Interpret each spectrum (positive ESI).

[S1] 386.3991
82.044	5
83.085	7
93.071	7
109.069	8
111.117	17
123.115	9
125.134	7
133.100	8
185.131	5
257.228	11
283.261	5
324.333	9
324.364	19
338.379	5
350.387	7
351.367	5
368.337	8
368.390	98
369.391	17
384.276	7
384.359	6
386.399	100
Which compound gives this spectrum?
Ion C24H52NO2+, likely [M+H]+ of C24H51NO2; structure open. Elutes at 334 s.
Peak formulas, by exact mass: 83.085 C6H11+; 111.117 C8H15+; 324.364 C22H46N+; 338.379 C23H48N+; 368.390 C24H50NO+; 386.399 C24H52NO2+ precursor

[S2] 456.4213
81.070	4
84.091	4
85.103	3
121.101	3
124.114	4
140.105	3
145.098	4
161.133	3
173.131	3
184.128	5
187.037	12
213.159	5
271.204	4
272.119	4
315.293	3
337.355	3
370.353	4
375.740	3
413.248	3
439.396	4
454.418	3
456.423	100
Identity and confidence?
Neutral losses: NH3 to 439.396. Elutes at 439 s.

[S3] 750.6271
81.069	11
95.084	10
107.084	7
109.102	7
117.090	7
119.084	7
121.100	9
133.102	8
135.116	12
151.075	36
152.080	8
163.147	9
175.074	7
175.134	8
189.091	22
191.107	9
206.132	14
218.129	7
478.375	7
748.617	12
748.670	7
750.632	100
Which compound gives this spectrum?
Unknown. Elutes at 519 s.

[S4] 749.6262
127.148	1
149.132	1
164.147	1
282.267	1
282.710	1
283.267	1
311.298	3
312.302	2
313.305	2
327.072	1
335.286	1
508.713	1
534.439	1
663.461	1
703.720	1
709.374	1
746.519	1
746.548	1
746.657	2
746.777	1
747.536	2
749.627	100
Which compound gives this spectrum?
Unknown. Elutes at 549 s.

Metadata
Instrument: maXis
Study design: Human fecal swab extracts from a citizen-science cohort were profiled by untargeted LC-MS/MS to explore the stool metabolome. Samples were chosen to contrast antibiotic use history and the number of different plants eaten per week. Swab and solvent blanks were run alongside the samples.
Sample: run type: blank
Study: AMG 500 09202016
MassIVE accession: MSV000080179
